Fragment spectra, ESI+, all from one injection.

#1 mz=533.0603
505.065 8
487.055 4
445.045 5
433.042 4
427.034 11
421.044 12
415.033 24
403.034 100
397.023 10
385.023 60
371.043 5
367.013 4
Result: Candidate ion formulas, none certain: C20H21O15S+ (score 0.25, explains 100%). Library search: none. Observed at 137 s.

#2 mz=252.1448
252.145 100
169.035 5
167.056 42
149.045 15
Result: Reads as siloxane background ion. Observed at 143 s.

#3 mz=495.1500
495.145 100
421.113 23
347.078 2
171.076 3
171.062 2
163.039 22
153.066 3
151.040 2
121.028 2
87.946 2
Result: Low-mass fragments fit 171.076 C7H11N2O3+, 153.066 C7H9N2O2+. No formula scored well. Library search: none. Observed at 139 s.

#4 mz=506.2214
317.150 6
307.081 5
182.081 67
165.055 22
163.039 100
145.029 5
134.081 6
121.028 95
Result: Candidate ion formulas, none certain: C26H36NO7S+ (score 0.54, explains 91%). Assuming C26H36NO7S+: main product ions: 307.081 C15H15O7+, 182.081 C9H12NO3+, 165.055 C9H9O3+, 163.039 C9H7O3+, 145.029 C9H5O2+, 134.081 C5H12NO3+, 121.028 C7H5O2+. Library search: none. Observed at 140 s.

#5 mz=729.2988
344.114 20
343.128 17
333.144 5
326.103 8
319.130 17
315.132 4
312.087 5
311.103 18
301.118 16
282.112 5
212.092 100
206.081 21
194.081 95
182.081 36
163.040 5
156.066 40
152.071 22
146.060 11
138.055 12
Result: Low-mass fragments fit 156.066 C7H10NO3+, 152.071 C8H10NO2+, 138.055 C7H8NO2+. No formula scored well. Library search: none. Observed at 141 s.

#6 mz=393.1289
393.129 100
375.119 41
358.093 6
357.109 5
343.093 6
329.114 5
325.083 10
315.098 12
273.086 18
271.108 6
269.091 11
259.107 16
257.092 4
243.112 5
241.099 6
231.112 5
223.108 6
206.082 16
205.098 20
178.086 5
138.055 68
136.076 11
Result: Precursor loses H2O to 375.119. Candidate ion formulas, none certain: C18H21N2O8+ (score 0.67, explains 92%). If right, neutral C18H20N2O8, [M+H]+. Assuming C18H21N2O8+: fragment formulas: 375.119 C18H19N2O7+, 358.093 C18H16NO7+, 357.109 C18H17N2O6+, 343.093 C17H15N2O6+, 329.114 C17H17N2O5+, 325.083 C17H13N2O5+, 315.098 C16H15N2O5+, 273.086 C14H13N2O4+, 271.108 C15H15N2O3+, 259.107 C14H15N2O3+, 257.092 C14H13N2O3+, 243.112 C14H15N2O2+, 231.112 C13H15N2O2+, 223.108 C11H15N2O3+, 206.082 C11H12NO3+, 205.098 C11H13N2O2+, 178.086 C10H12NO2+, 138.055 C7H8NO2+, 136.076 C8H10NO+. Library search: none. Observed at 129 s.

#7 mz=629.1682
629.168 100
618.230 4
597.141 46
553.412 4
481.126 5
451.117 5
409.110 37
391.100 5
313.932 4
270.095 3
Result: C25H34NaO17+; most likely C25H34O17 as [M+Na]+. No structure assigned. Observed at 142 s.
Assigned peaks: 391.100 C17H20NaO9+; 409.110 C17H22NaO10+; 597.141 C24H30NaO16+ loss of CH4O; 629.168 C25H34NaO17+ precursor

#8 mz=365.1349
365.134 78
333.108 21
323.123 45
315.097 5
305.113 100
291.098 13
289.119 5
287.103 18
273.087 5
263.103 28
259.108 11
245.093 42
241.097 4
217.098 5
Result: C17H21N2O7+; most likely C17H20N2O7 as [M+H]+. No structure assigned. Observed at 136 s.
Assigned peaks: 241.097 C14H13N2O2+ loss of C3H8O5; 245.093 C13H13N2O3+ loss of C4H8O4; 259.108 C14H15N2O3+ loss of C3H6O4; 263.103 C13H15N2O4+ loss of C4H6O3; 273.087 C14H13N2O4+ loss of C3H8O3; 287.103 C15H15N2O4+ loss of C2H6O3; 289.119 C15H17N2O4+ loss of C2H4O3; 291.098 C14H15N2O5+ loss of C3H6O2; 305.113 C15H17N2O5+ loss of C2H4O2; 315.097 C16H15N2O5+ loss of CH6O2; 323.123 C15H19N2O6+ loss of C2H2O; 333.108 C16H17N2O6+ loss of CH4O; 365.134 C17H21N2O7+ precursor

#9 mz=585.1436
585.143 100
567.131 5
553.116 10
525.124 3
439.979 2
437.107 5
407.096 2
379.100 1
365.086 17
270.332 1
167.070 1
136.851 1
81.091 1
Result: Tentative composition C23H30NaO16+. Observed at 134 s.
Assigned peaks: 167.070 C9H11O3+; 379.100 C16H20NaO9+; 553.116 C22H26NaO15+ loss of CH4O; 567.131 C23H28NaO15+ loss of H2O; 585.143 C23H30NaO16+ precursor

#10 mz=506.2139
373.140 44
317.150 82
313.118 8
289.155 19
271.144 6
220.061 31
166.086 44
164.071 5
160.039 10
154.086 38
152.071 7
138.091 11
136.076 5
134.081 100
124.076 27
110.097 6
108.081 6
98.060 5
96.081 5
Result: Low-mass fragments fit 154.086 C8H12NO2+, 152.071 C8H10NO2+, 138.091 C8H12NO+, 134.081 C5H12NO3+, 124.076 C7H10NO+, 110.097 C7H12N+, 108.081 C7H10N+, 98.060 C5H8NO+, 96.081 C6H10N+. Candidate ion formulas, none certain: C24H32N3O9+ (score 0.34, explains 100%). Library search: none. Observed at 139 s.

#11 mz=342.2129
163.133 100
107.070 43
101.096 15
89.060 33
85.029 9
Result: Likely CCCCOCCOCCOC1OC(CO)C(O)C(O)C1O or a close isomer (C14H28O8, [M+NH4]+). Class: Organooxygen compounds. Observed at 133 s.
Structure candidates for C14H28O8 [M+NH4]+, most likely first: CCCCOCCOCCOC1OC(CO)C(O)C(O)C1O 0.74; none of these 0.26
Assigned peaks: 85.029 C4H5O2+; 89.060 C4H9O2+; 101.096 C6H13O+; 107.070 C4H11O3+; 163.133 C8H19O3+ loss of C6H13NO5

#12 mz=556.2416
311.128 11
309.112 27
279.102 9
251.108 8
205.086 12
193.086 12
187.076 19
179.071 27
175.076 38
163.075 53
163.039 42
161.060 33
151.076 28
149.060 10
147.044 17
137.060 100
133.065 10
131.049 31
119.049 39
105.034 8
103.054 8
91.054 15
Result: Tentatively COc1cc(C(OC2OC(CO)C(O)C(O)C2O)C(CO)Oc2ccc(C=CCO)cc2OC)ccc1O or a related isomer (C26H34O12, [M+NH4]+). Observed at 133 s.
Structure candidates for C26H34O12 [M+NH4]+, most likely first: Citrusin A, COc1cc(C=CCO)ccc1OC(CO)C(O)c1ccc(OC2OC(CO)C(O)C(O)C2O)c(OC)c1 0.30; COc1ccc(C(OC2OC(CO)C(O)C(O)C2O)C(CO)Oc2ccc(C=CCO)cc2OC)cc1O 0.13; COc1cc(C(OC2OC(CO)C(O)C(O)C2O)C(CO)Oc2ccc(C=CCO)cc2OC)ccc1O 0.11; COc1cc(C(O)C(CO)Oc2ccc(C=CCOC3OC(CO)C(O)C(O)C3O)cc2OC)ccc1O 0.07; COc1cc(C(O)C(COC2OC(CO)C(O)C(O)C2O)Oc2ccc(C=CCO)cc2OC)ccc1O 0.07; none of these 0.32
Assigned peaks: 91.054 C7H7+; 103.054 C8H7+; 105.034 C7H5O+; 119.049 C8H7O+; 131.049 C9H7O+; 133.065 C9H9O+; 137.060 C8H9O2+; 147.044 C9H7O2+; 149.060 C9H9O2+; 151.076 C9H11O2+; 161.060 C10H9O2+; 163.039 C9H7O3+; 163.075 C10H11O2+; 175.076 C11H11O2+; 179.071 C10H11O3+; 187.076 C12H11O2+; 193.086 C11H13O3+; 205.086 C12H13O3+; 251.108 C17H15O2+; 279.102 C18H15O3+

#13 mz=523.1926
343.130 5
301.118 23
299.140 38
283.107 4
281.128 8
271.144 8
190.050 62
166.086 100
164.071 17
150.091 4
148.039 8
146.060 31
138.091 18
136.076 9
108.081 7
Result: Tentative composition C24H31N2O11+. Observed at 124 s.
Assigned peaks: 108.081 C7H10N+; 136.076 C8H10NO+; 138.091 C8H12NO+; 146.060 C9H8NO+; 148.039 C8H6NO2+; 150.091 C9H12NO+; 164.071 C9H10NO2+; 166.086 C9H12NO2+; 190.050 C10H8NO3+; 271.144 C16H19N2O2+; 281.128 C17H17N2O2+; 283.107 C16H15N2O3+; 299.140 C17H19N2O3+; 301.118 C16H17N2O4+; 343.130 C18H19N2O5+ loss of C6H12O6

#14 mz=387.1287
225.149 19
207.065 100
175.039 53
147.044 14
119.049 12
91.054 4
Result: Likely Sinapoylhexoside, COc1cc(C=CC(=O)OC2OC(CO)C(O)C(O)C2O)cc(OC)c1O or a close isomer (C17H22O10, [M+H]+). Observed at 130 s.
Structure candidates for C17H22O10 [M+H]+, most likely first: COc1cc(C=CC(=O)OCC2OC(O)C(O)C(O)C2O)cc(OC)c1O 0.11; Sinapoylhexoside, COc1cc(C=CC(=O)OC2OC(CO)C(O)C(O)C2O)cc(OC)c1O 0.10; none of these 0.79
Assigned peaks: 91.054 C7H7+; 119.049 C8H7O+; 147.044 C9H7O2+; 175.039 C10H7O3+; 207.065 C11H11O4+ loss of C6H12O6; 225.149 C13H21O3+ loss of C4H2O7

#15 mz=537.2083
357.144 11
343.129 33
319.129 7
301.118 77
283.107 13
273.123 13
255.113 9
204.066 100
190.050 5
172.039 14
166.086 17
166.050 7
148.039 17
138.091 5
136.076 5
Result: C25H33N2O11+; most likely C25H32N2O11 as [M+H]+. No structure assigned. Observed at 138 s.
Assigned peaks: 136.076 C8H10NO+; 138.091 C8H12NO+; 148.039 C8H6NO2+; 166.050 C8H8NO3+; 166.086 C9H12NO2+; 172.039 C10H6NO2+; 190.050 C10H8NO3+; 204.066 C11H10NO3+; 255.113 C15H15N2O2+; 273.123 C15H17N2O3+; 283.107 C16H15N2O3+; 301.118 C16H17N2O4+; 319.129 C16H19N2O5+; 343.129 C18H19N2O5+ loss of C7H14O6; 357.144 C19H21N2O5+ loss of C6H12O6

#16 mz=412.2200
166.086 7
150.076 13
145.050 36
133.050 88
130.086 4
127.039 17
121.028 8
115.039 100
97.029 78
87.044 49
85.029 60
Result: Tentatively CC(C)=CCCOC1OC(COC2OCC(O)(CO)C2O)C(O)C(O)C1O or a related isomer (C17H30O10, [M+NH4]+). Class: Fatty Acyls. Observed at 133 s.
Assigned peaks: 85.029 C4H5O2+; 87.044 C4H7O2+; 97.029 C5H5O2+; 115.039 C5H7O3+; 121.028 C7H5O2+; 127.039 C6H7O3+; 133.050 C5H9O4+; 145.050 C6H9O4+; 150.076 C5H12NO4+; 166.086 C9H12NO2+

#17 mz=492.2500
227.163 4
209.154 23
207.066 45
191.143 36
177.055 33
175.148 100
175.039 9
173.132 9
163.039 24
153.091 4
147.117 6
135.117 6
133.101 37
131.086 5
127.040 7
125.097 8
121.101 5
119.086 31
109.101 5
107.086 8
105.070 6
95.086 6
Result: Tentative composition C28H34N3O5+. Observed at 139 s.
Assigned peaks: 95.086 C7H11+; 105.070 C8H9+; 107.086 C8H11+; 109.101 C8H13+; 119.086 C9H11+; 121.101 C9H13+; 125.097 C8H13O+; 127.040 C6H7O3+; 131.086 C10H11+; 133.101 C10H13+; 135.117 C10H15+; 147.117 C11H15+; 153.091 C9H13O2+; 163.039 C9H7O3+; 173.132 C13H17+; 175.039 C10H7O3+; 175.148 C13H19+; 177.055 C10H9O3+; 191.143 C13H19O+; 207.066 C11H11O4+; 209.154 C13H21O2+

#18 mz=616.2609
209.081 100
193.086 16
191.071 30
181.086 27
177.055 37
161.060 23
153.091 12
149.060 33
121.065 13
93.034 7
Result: Tentatively COc1cc(C=CCO)cc(OC)c1OC(CO)C(O)c1cc(OC)c(OC2OC(CO)C(O)C(O)C2O)c(OC)c1 or a related isomer (C28H38O14, [M+NH4]+). Class: Lignan glycosides. Observed at 139 s.
Structure candidates for C28H38O14 [M+NH4]+, most likely first: COc1cc(C=CCO)cc(OC)c1OC(CO)C(O)c1cc(OC)c(OC2OC(CO)C(O)C(O)C2O)c(OC)c1 0.11; COc1cc(C(O)C(COC2OC(CO)C(O)C(O)C2O)Oc2c(OC)cc(C=CCO)cc2OC)cc(OC)c1O 0.09; COc1cc(C(O)C(CO)Oc2c(OC)cc(C=CCOC3OC(CO)C(O)C(O)C3O)cc2OC)cc(OC)c1O 0.04; COc1cc(C(O)C(COC2C(O)OC(CO)C(O)C2O)Oc2c(OC)cc(C=CCO)cc2OC)cc(OC)c1O 0.03; none of these 0.73
Assigned peaks: 93.034 C6H5O+; 121.065 C8H9O+; 149.060 C9H9O2+; 153.091 C9H13O2+; 161.060 C10H9O2+; 177.055 C10H9O3+; 181.086 C10H13O3+; 191.071 C11H11O3+; 193.086 C11H13O3+; 209.081 C11H13O4+

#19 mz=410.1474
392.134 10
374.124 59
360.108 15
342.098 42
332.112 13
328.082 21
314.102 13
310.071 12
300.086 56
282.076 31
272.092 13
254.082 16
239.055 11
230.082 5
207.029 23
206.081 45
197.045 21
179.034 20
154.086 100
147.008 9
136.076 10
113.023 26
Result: Low-mass fragments fit 154.086 C8H12NO2+, 136.076 C8H10NO+, 113.023 C5H5O3+. No formula scored well. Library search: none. Observed at 120 s.

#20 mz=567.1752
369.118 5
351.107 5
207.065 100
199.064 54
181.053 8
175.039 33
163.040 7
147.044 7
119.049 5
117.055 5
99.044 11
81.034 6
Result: Low-mass fragments fit 99.044 C5H7O2+, 81.034 C5H5O+. No formula scored well. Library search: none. Observed at 130 s.

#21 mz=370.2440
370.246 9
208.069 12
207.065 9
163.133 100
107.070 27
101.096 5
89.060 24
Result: Candidate ion formulas, none certain: C16H36NO8+ (score 0.58, explains 60%). If right, neutral C16H32O8, [M+NH4]+. Assuming C16H36NO8+: main product ions: 163.133 C8H19O3+, 107.070 C4H11O3+, 101.096 C6H13O+, 89.060 C4H9O2+. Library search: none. Observed at 132 s.

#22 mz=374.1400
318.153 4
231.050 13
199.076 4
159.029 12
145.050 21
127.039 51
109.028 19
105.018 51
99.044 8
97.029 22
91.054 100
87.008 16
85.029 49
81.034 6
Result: Low-mass fragments fit 159.029 C6H7O5+, 145.050 C6H9O4+, 127.039 C6H7O3+, 109.028 C6H5O2+, 105.018 C3H5O4+, 99.044 C5H7O2+, 97.029 C5H5O2+, 91.054 C7H7+, 87.008 C3H3O3+, 85.029 C4H5O2+, 81.034 C5H5O+. Possible markers: 91.054 (benzyl or tropylium). Candidate ion formulas, none certain: C18H25NNaO4S+ (score 0.09, explains 100%). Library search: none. Observed at 140 s.

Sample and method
Species: Cucumis melo (melon)
Acquired on: Q Exactive
Time: 5 days
Treatment: Bacillus subtilis triple mutant alone
Material: leaves
Title: bacterized leaves
